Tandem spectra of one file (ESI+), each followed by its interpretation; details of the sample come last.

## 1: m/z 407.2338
[109.0647,100] (C7H9O+)
[407.2321,51] (C25H31N2O3+ precursor)
[254.1410,15] (C16H18N2O+•)
[153.0908,11] (C9H13O2+)
[88.0756,9] (C4H10NO+)
[236.1304,9]
[84.0807,6] (C5H10N+)
[255.1476,5]
[389.2217,4] (C25H29N2O2+)
[110.0680,4]
[81.0698,4]
[72.0807,3]
[70.0651,3]
Call: Likely formula C25H30N2O3 ([M+H]+, ion C25H31N2O3+). Observed at 3.9 min.

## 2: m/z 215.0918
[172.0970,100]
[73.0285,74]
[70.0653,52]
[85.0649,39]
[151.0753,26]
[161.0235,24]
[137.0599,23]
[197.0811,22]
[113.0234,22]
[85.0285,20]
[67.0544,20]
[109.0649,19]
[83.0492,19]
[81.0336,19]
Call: Neutral losses: H2O to 197.0811, CH2O2 + H2O to 151.0753, C5H8O4 to 83.0492. Fragments with one fitting formula: 137.0599 C8H9O2+, 113.0234 C5H5O3+, 109.0649 C7H9O+, 85.0649 C5H9O+, 85.0285 C4H5O2+, 83.0492 C5H7O+, 81.0336 C5H5O+, 73.0285 C3H5O2+, 70.0653 C4H8N+, 67.0544 C5H7+. Possible markers: 70.0653 (proline immonium). Observed at 2.6 min.

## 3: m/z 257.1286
[257.1285,100] (C15H17N2O2+ precursor)
[239.1543,24]
[214.0737,15] (C12H10N2O2+•)
[70.0652,8] (C4H8N+)
[183.0917,7] (C12H11N2+)
[208.1122,6]
[200.0579,4] (C11H8N2O2+•)
[198.1279,4] (C14H16N+)
[96.0444,2] (C5H6NO+)
[220.1247,2]
[240.1576,2]
[215.0799,2]
[210.1278,2]
[126.0914,2] (C7H12NO+)
Call: Ion formula C15H17N2O2+; adduct and structure open. Observed at 3.2 min.

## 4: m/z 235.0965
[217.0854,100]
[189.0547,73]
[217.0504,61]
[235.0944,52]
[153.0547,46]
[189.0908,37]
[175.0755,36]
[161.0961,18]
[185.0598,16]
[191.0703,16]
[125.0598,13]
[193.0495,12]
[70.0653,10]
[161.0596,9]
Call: Neutral losses: H2O to 217.0854, CH2O2 to 189.0908, C2H6O to 189.0547, C2H4O2 to 175.0755. Fragments with one fitting formula: 153.0547 C8H9O3+, 125.0598 C7H9O2+, 70.0653 C4H8N+. Observed at 2.6 min.

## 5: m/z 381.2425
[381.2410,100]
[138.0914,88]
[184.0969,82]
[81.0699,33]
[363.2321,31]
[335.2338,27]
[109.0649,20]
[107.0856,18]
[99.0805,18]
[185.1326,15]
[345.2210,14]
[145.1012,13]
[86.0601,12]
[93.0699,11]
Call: Best ion formula, uncertain: C25H33O3+. Observed at 3.9 min.

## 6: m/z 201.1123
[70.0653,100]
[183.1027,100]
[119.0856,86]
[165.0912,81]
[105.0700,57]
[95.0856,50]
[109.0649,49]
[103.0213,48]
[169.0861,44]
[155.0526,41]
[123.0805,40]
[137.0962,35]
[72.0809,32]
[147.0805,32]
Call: Neutral losses: H2O to 183.1027, CH4O to 169.0861, 2 H2O to 165.0912, CH2O2 + H2O to 137.0962. Fragments with one fitting formula: 169.0861 C9H13O3+, 137.0962 C9H13O+, 123.0805 C8H11O+, 109.0649 C7H9O+, 95.0856 C7H11+, 72.0809 C4H10N+, 70.0653 C4H8N+. Possible markers: 70.0653 (proline immonium). Observed at 2.5 min.

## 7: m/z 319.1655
[140.1071,100] (C8H14NO+)
[186.1279,83] (C13H16N+)
[96.0808,79] (C6H10N+)
[230.1541,47] (C15H20NO+)
[276.1595,32] (C16H22NO3+)
[70.0653,18] (C4H8N+)
[319.1646,15] (C17H23N2O4+ precursor)
[105.0336,14] (C7H5O+)
[161.0962,12] (C11H13O+)
[143.0856,7] (C11H11+)
[218.1177,7] (C13H16NO2+)
[187.1314,7]
[231.1575,5]
[141.1106,5]
Call: Best ion formula, uncertain: C17H23N2O4+. Another ion of the same compound would help confirm this. Observed at 2.5 min.

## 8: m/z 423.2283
[423.2298,100] (C25H31N2O4+ precursor)
[406.2250,67] (C25H30N2O3+•)
[109.0649,43] (C7H9O+)
[347.1753,35] (C22H23N2O2+)
[210.0916,19] (C14H12NO+)
[390.2257,18]
[196.0994,17] (C13H12N2+•)
[70.0653,13] (C4H8N+)
[407.2285,11]
[348.1797,10]
[294.2045,9]
[211.0964,9]
[86.0601,8] (C4H8NO+)
[359.1840,8]
Call: Likely formula C25H30N2O4 ([M+H]+, ion C25H31N2O4+). Observed at 4.1 min.

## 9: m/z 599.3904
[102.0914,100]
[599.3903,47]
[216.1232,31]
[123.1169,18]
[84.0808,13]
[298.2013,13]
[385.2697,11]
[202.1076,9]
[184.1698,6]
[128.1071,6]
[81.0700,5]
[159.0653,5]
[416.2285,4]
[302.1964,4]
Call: Formula candidates: C31H55N2O9+ (95% of fragment height). Under C31H55N2O9+: fragments: 385.2697 C20H37N2O5+, 298.2013 C16H28NO4+, 216.1232 C10H18NO4+, 202.1076 C9H16NO4+, 184.1698 C11H22NO+, 159.0653 C7H11O4+, 128.1071 C7H14NO+, 123.1169 C9H15+, 102.0914 C5H12NO+, 84.0808 C5H10N+, 81.0700 C6H9+. Observed at 2.9 min.

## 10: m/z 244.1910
[167.0890,100]
[62.0603,99] (C2H8NO+)
[226.1803,74] (C13H24NO2+)
[88.0394,61] (C3H6NO2+)
[81.0700,54] (C6H9+)
[95.0856,47] (C7H11+)
[227.1101,44]
[244.1910,41] (C13H26NO3+ precursor)
[147.1169,35] (C11H15+)
[137.1327,29] (C10H17+)
[109.1013,29] (C8H13+)
[107.0856,22] (C8H11+)
[105.0700,18] (C8H9+)
[102.0915,16] (C5H12NO+)
Call: Likely formula C13H25NO3 ([M+H]+, ion C13H26NO3+). Observed at 4.1 min.

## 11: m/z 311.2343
[70.0653,100] (C4H8N+)
[248.1647,45] (C15H22NO2+)
[96.0444,43] (C5H6NO+)
[180.1020,28] (C10H14NO2+)
[95.0856,24] (C7H11+)
[123.0805,16] (C8H11O+)
[266.1752,16] (C15H24NO3+)
[81.0699,11] (C6H9+)
[152.0707,10] (C8H10NO2+)
[222.1490,6] (C13H20NO2+)
[197.1172,6] (C11H17O3+)
[188.0709,6]
[112.0758,6] (C6H10NO+)
[179.1067,5] (C11H15O2+)
Call: Best ion formula, uncertain: C17H31N2O3+. Another ion of the same compound would help confirm this. Observed at 4.1 min.

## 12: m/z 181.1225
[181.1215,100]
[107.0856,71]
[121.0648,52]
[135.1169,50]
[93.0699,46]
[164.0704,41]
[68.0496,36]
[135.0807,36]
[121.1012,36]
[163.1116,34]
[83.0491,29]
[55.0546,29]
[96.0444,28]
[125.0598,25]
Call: Neutral losses: H2O to 163.1116, CH2O2 to 135.1169, C2H6O to 135.0807, C2H4O2 to 121.1012. Fragments with one fitting formula: 163.1116 C11H15O+, 135.1169 C10H15+, 135.0807 C9H11O+, 125.0598 C7H9O2+, 121.1012 C9H13+, 121.0648 C8H9O+, 107.0856 C8H11+, 93.0699 C7H9+, 83.0491 C5H7O+, 55.0546 C4H7+. Observed at 3.9 min.

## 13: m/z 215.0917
[172.0970,100]
[73.0285,32] (C3H5O2+)
[85.0649,25] (C5H9O+)
[173.1005,16]
[57.0702,15] (C4H9+)
[197.0810,14] (C10H13O4+)
[67.0544,13] (C5H7+)
[137.0599,13] (C8H9O2+)
[151.0754,13] (C9H11O2+)
[109.0649,12] (C7H9O+)
[85.0285,12] (C4H5O2+)
[113.0234,11] (C5H5O3+)
[97.0649,11] (C6H9O+)
[81.0700,11] (C6H9+)
Call: Ion formula C10H15O5+; adduct and structure open. Observed at 3.3 min.
Candidates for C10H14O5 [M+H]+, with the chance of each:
Decarestrictine Q, CC1CC2OC2C(=O)CC(O)CC(=O)O1, p=0.06
Botryolide A, CC1CC2OC2C2OC2C(O)CC(=O)O1, p=0.05
other, p=0.89

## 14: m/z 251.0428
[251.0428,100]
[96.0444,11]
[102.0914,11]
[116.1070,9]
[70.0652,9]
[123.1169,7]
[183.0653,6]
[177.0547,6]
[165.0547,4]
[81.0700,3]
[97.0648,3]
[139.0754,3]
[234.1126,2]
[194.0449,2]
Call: Fragments with one fitting formula: 102.0914 C5H12NO+, 97.0648 C6H9O+, 96.0444 C5H6NO+, 70.0652 C4H8N+. Possible markers: 70.0652 (proline immonium). Observed at 2.5 min.

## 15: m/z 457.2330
[281.1651,100] (C18H21N2O+)
[457.2316,39] (C25H33N2O6+ precursor)
[326.1991,26] (C20H26N2O2+•)
[70.0653,20] (C4H8N+)
[255.1492,13] (C16H19N2O+)
[423.2280,8]
[282.1700,8]
[282.1477,7]
[86.0965,7] (C5H12N+)
[325.1909,7] (C20H25N2O2+)
[263.1552,7] (C18H19N2+)
[72.0809,5] (C4H10N+)
[100.0758,5] (C5H10NO+)
[269.1282,5] (C16H17N2O2+)
Call: Best ion formula, uncertain: C25H33N2O6+. Observed at 2.9 min.

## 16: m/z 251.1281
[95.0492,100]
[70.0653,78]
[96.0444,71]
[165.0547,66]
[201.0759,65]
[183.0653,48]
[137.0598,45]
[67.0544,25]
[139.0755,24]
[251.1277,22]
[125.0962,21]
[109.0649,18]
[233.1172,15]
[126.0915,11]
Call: Neutral losses: H2O to 233.1172, C5H8 to 183.0653. Fragments with one fitting formula: 139.0755 C8H11O2+, 137.0598 C8H9O2+, 126.0915 C7H12NO+, 125.0962 C8H13O+, 109.0649 C7H9O+, 95.0492 C6H7O+, 70.0653 C4H8N+, 67.0544 C5H7+. Possible markers: 70.0653 (proline immonium). Observed at 4.1 min.

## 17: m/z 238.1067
[172.0605,100] (C7H10NO4+)
[198.1126,88]
[220.1098,69]
[235.1231,24]
[128.0707,20] (C6H10NO2+)
[92.0471,16]
[153.0911,9] (C9H13O2+)
[137.0210,9]
[83.0492,8] (C5H7O+)
[236.1264,7]
[181.0859,6] (C10H13O3+)
[154.0497,5] (C7H8NO3+)
[210.1125,5] (C11H16NO3+)
[70.0652,5] (C4H8N+)
Call: Best ion formula, uncertain: C12H16NO4+. Observed at 2.5 min.

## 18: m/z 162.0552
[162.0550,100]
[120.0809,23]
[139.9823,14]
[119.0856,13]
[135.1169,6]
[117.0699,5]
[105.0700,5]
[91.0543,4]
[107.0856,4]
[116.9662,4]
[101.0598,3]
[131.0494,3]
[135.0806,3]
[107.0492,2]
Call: Best ion formula, uncertain: C9H8NO2+. This scan alone may not settle the call. Observed at 2.9 min.

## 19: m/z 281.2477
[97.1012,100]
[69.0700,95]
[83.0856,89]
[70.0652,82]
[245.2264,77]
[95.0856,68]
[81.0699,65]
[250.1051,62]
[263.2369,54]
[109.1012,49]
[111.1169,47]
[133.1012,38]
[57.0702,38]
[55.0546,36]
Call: Neutral losses: H2O to 263.2369, 2 H2O to 245.2264. Fragments with one fitting formula: 111.1169 C8H15+, 109.1012 C8H13+, 97.1012 C7H13+, 95.0856 C7H11+, 83.0856 C6H11+, 81.0699 C6H9+, 70.0652 C4H8N+, 69.0700 C5H9+, 57.0702 C4H9+, 55.0546 C4H7+. Possible markers: 70.0652 (proline immonium). Observed at 2.4 min.

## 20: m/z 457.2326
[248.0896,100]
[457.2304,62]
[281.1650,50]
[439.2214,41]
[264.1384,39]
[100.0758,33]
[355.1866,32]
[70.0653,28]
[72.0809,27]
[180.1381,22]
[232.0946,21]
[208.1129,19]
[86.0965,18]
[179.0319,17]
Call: Neutral losses: H2O to 439.2214. Fragments with one fitting formula: 100.0758 C5H10NO+, 86.0965 C5H12N+, 72.0809 C4H10N+, 70.0653 C4H8N+. Possible markers: 86.0965 (leucine or isoleucine immonium), 70.0653 (proline immonium). Observed at 2.5 min.

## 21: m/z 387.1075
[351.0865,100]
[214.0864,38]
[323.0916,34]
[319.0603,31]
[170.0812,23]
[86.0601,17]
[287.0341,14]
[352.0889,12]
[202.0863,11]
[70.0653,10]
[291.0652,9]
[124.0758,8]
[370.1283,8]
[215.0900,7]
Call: Neutral losses: 2 H2O to 351.0865, CH2O2 + H2O to 323.0916. Fragments with one fitting formula: 170.0812 C8H12NO3+, 124.0758 C7H10NO+, 86.0601 C4H8NO+, 70.0653 C4H8N+. Observed at 3.8 min.

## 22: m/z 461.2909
[443.2791,100] (C27H39O5+)
[113.0598,76] (C6H9O2+)
[85.0649,76] (C5H9O+)
[385.2375,62] (C24H33O4+)
[301.1801,50] (C19H25O3+)
[461.2904,37] (C27H41O6+ precursor)
[425.2690,31] (C27H37O4+)
[109.0649,25] (C7H9O+)
[283.1695,25] (C19H23O2+)
[95.0492,24] (C6H7O+)
[313.2163,24] (C21H29O2+)
[67.0544,21] (C5H7+)
[407.2581,20] (C27H35O3+)
[444.2829,20]
Call: Likely formula C27H40O6 ([M+H]+, ion C27H41O6+). Observed at 4.2 min.

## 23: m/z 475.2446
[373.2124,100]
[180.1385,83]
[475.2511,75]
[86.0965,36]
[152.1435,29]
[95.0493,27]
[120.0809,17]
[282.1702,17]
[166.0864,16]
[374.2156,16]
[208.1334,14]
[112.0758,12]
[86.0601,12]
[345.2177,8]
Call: Formula candidates: C25H35N2O7+ (95% of fragment height). Fragments with one fitting formula: 166.0864 C9H12NO2+, 152.1435 C10H18N+, 120.0809 C8H10N+, 112.0758 C6H10NO+, 95.0493 C6H7O+, 86.0965 C5H12N+, 86.0601 C4H8NO+. Possible markers: 120.0809 (phenylalanine immonium), 86.0965 (leucine or isoleucine immonium). Observed at 4.2 min.

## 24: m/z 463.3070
[445.2950,100] (C27H41O5+)
[113.0598,51] (C6H9O2+)
[85.0649,47] (C5H9O+)
[297.2215,39] (C21H29O+)
[463.3051,33] (C27H43O6+ precursor)
[387.2532,30] (C24H35O4+)
[267.1748,26]
[427.2846,26] (C27H39O4+)
[303.1957,24] (C19H27O3+)
[360.2000,24]
[409.2737,24] (C27H37O3+)
[285.1852,23] (C19H25O2+)
[95.0492,20] (C6H7O+)
[446.2985,16]
Call: Likely formula C27H42O6 ([M+H]+, ion C27H43O6+). Observed at 4.0 min.

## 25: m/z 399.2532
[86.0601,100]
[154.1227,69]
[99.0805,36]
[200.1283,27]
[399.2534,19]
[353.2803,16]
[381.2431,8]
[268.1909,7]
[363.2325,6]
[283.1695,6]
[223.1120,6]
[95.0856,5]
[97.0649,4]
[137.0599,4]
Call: Ion formula C25H35O4+; adduct and structure open. This scan alone may not settle the call. Much of the strong signal is not assigned to this ion. Observed at 4.2 min.

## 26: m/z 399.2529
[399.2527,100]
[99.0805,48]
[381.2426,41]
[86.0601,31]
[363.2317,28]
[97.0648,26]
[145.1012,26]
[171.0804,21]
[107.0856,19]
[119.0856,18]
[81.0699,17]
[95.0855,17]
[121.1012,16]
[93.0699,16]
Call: Neutral losses: H2O to 381.2426, 2 H2O to 363.2317. Fragments with one fitting formula: 145.1012 C11H13+, 121.1012 C9H13+, 119.0856 C9H11+, 107.0856 C8H11+, 99.0805 C6H11O+, 97.0648 C6H9O+, 95.0855 C7H11+, 93.0699 C7H9+, 86.0601 C4H8NO+, 81.0699 C6H9+. Observed at 3.9 min.

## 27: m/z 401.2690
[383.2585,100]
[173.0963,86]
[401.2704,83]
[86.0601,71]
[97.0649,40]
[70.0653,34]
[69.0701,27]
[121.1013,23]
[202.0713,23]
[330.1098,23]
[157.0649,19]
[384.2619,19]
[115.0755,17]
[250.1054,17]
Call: Neutral losses: H2O to 383.2585. Fragments with one fitting formula: 121.1013 C9H13+, 115.0755 C6H11O2+, 97.0649 C6H9O+, 86.0601 C4H8NO+, 70.0653 C4H8N+, 69.0701 C5H9+. Possible markers: 70.0653 (proline immonium). Observed at 4.1 min.

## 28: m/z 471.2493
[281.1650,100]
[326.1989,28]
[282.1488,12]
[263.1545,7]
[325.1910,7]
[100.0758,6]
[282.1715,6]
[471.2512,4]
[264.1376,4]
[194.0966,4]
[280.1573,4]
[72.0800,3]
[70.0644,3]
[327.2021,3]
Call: Formula candidates: C26H35N2O6+ (82% of fragment height). Under C26H35N2O6+: fragment formulas: 325.1910 C20H25N2O2+, 282.1488 C18H20NO2+, 281.1650 C18H21N2O+, 264.1376 C18H18NO+, 263.1545 C18H19N2+, 194.0966 C14H12N+, 100.0758 C5H10NO+. Observed at 3.2 min.

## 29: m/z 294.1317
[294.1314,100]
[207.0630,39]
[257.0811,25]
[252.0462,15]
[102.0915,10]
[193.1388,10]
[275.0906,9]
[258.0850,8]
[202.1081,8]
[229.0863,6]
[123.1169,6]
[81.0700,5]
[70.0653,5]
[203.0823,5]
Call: Fragments with one fitting formula: 123.1169 C9H15+, 102.0915 C5H12NO+, 81.0700 C6H9+, 70.0653 C4H8N+. Observed at 2.6 min.

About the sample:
Organism listed for the study: Alternaria
MS platform: Q Exactive
Material: fungal culture extract
Time: 3 weeks
Method: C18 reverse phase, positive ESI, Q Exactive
Extract: ethyl acetate
Dataset: Chemical and Genetic Fungal Diversity
